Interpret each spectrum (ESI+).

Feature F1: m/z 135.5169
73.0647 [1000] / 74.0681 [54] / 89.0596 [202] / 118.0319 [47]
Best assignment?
Not annotated. Retention time: 5.6 min.

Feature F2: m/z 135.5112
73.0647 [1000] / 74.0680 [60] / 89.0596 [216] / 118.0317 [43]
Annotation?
Unknown. Retention time: 5.6 min.

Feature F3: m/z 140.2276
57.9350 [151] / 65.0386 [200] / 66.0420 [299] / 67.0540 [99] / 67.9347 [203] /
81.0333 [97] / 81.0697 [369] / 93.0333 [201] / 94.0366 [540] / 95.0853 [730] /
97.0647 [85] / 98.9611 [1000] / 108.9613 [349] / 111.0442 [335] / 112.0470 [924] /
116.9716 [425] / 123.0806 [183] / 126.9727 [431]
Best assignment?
Unknown. Retention time: 5.6 min.

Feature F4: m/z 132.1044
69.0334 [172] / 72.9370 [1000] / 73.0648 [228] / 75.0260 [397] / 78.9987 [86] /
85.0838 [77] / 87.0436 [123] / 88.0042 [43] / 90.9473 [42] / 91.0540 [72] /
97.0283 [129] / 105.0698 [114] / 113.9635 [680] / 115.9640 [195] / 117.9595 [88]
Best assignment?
Best ion formula, uncertain: C6H14NO2+. Much of the strong signal is not assigned to this ion. Retention time: 5.6 min.

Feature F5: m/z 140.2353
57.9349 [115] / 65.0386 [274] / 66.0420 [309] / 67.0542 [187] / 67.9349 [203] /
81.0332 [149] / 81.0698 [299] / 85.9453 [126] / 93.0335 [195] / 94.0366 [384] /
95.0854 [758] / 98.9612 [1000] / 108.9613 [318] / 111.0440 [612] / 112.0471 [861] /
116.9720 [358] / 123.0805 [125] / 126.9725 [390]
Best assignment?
Not annotated. Retention time: 5.6 min.

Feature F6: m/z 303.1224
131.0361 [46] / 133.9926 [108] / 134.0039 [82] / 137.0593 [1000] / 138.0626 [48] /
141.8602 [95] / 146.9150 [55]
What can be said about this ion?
Likely formula C17H18O5 ([M+H]+, ion C17H19O5+). Confidence 0.76. Retention time: 5.6 min.
Assigned peaks: 137.0593 = C8H9O2+

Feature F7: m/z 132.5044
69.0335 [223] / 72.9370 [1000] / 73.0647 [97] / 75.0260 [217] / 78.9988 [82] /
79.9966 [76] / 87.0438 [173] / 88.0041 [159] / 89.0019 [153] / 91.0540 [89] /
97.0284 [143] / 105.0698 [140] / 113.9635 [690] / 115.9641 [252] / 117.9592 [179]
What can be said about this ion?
Unassigned. Retention time: 5.7 min.

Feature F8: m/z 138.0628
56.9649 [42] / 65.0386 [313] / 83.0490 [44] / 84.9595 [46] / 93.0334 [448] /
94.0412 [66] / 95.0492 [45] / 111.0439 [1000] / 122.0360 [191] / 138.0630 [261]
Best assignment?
No annotation. Retention time: 5.7 min.

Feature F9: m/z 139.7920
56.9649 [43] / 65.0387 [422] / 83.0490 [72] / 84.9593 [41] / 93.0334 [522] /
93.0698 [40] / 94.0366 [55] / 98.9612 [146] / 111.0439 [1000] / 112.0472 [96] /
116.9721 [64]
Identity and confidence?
No annotation. Retention time: 5.7 min.

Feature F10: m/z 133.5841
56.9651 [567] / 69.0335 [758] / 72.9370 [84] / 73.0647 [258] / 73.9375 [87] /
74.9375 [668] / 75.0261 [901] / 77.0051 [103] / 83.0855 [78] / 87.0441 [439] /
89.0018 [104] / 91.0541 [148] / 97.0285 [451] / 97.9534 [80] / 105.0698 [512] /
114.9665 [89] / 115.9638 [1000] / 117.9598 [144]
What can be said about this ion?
Unassigned. Retention time: 5.7 min.

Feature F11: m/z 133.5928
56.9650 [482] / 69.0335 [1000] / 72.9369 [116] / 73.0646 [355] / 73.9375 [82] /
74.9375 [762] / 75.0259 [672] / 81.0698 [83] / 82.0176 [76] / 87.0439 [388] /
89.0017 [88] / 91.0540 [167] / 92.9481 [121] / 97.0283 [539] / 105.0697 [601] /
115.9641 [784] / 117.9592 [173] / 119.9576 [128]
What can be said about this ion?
No annotation. Retention time: 5.8 min.

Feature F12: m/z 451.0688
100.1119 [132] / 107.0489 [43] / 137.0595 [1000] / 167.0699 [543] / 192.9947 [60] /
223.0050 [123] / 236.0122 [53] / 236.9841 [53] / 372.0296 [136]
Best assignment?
Fragments with one fitting formula: 100.1119 C6H14N+. Retention time: 6.0 min.

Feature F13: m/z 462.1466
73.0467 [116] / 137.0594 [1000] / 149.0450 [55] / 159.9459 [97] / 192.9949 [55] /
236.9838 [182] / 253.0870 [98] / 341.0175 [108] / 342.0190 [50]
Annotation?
Reads as siloxane background ion. Confidence 0.95. Retention time: 6.0 min.

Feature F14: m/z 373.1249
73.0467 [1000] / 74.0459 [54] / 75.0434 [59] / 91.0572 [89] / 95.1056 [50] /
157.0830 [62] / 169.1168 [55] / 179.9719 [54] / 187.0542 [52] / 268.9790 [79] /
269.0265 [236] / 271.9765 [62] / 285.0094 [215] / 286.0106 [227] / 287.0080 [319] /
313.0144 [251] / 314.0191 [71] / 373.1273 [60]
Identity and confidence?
Reads as siloxane background ion. Confidence 0.95. Retention time: 6.0 min.

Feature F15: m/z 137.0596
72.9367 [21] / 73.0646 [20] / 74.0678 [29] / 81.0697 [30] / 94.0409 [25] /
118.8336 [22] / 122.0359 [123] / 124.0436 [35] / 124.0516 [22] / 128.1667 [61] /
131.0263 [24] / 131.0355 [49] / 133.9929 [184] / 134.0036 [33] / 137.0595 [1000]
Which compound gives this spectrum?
The ion is C8H9O2+. This scan alone may not settle the call. Retention time: 6.1 min.

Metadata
Organisms in the study include: Aspergillaceae sp., Meruliaceae sp.
MS platform: Q Exactive Plus
Preparation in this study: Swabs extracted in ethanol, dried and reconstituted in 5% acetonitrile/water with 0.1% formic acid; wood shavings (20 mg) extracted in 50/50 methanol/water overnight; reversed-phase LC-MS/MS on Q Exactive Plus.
Study design: Thirty wood species were naturally inoculated, wetted and held at high humidity to study microbial growth. Ethanol swab extracts of the microbial growth (SE) and methanol/water extracts of unwetted wood shavings (WS) were analysed by LC-MS/MS to relate wood chemistry to microbial growth.
Sample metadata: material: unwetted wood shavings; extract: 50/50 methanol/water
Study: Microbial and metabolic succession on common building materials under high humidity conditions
